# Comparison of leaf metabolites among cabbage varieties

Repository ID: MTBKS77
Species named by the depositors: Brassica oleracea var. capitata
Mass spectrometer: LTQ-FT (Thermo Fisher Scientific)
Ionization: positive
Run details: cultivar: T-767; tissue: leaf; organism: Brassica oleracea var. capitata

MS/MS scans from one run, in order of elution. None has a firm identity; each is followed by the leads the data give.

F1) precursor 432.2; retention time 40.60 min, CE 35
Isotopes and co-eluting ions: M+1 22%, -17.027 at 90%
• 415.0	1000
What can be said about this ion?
Ion formula probably C24H34NO6+. This scan alone may not settle the call.

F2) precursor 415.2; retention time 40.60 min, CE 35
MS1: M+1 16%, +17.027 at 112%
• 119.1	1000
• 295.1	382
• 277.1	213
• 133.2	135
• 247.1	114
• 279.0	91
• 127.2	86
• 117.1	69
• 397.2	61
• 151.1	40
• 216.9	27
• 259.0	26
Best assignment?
Ion formula probably C24H31O6+. Another ion of the same compound would help confirm this.

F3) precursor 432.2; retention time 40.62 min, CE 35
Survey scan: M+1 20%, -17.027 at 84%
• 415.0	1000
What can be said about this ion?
Ion formula probably C24H34NO6+. This scan alone may not settle the call.

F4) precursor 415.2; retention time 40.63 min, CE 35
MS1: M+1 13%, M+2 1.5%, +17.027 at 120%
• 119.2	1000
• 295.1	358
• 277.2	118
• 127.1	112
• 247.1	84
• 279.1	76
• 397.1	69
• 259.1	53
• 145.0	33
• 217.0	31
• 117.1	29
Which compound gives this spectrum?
Ion formula probably C24H31O6+. Another ion of the same compound would help confirm this.

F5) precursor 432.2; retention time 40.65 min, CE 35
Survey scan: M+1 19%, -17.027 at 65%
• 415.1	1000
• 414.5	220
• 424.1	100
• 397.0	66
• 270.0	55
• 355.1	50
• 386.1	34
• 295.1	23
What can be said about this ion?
Ion formula probably C24H34NO6+. This scan alone may not settle the call.

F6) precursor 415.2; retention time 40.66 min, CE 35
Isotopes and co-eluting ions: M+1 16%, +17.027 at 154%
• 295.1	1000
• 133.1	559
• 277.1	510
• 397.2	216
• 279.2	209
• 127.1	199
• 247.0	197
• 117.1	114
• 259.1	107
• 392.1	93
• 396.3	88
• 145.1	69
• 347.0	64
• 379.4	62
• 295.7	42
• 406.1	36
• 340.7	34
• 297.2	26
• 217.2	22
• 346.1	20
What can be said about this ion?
Ion formula probably C24H31O6+. Another ion of the same compound would help confirm this.

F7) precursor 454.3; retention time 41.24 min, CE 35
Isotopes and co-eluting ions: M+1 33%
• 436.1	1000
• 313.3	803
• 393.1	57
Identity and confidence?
Ion formula probably C21H45NO7P+. This scan alone may not settle the call.

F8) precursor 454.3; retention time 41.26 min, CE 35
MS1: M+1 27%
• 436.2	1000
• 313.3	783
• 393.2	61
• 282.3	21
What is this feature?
Ion formula probably C21H45NO7P+. This scan alone may not settle the call.

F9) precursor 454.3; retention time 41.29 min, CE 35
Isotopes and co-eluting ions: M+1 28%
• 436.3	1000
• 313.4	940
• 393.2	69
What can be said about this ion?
Ion formula probably C21H45NO7P+. This scan alone may not settle the call.

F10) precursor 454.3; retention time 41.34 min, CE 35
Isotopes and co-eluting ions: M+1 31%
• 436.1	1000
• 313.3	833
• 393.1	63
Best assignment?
Ion formula probably C21H45NO7P+. This scan alone may not settle the call.

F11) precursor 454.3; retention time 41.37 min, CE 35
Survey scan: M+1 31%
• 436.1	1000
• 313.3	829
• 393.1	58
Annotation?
Ion formula probably C21H45NO7P+. This scan alone may not settle the call.

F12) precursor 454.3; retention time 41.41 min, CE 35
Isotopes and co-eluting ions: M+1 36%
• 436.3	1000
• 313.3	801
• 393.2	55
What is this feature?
Ion formula probably C21H45NO7P+. This scan alone may not settle the call. Confidence 0.90.

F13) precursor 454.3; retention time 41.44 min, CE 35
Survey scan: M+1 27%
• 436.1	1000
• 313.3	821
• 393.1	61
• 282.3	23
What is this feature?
Ion formula probably C21H45NO7P+. This scan alone may not settle the call.

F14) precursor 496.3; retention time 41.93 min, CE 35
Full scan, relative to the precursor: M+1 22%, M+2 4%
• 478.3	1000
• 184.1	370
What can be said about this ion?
Ion formula probably C24H51NO7P+. This scan alone may not settle the call.

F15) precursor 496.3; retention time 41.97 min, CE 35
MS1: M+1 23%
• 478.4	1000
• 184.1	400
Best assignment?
Ion formula probably C24H51NO7P+. This scan alone may not settle the call.

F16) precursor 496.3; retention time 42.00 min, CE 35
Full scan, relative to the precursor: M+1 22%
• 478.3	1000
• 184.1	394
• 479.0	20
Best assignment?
Ion formula probably C24H51NO7P+. This scan alone may not settle the call.
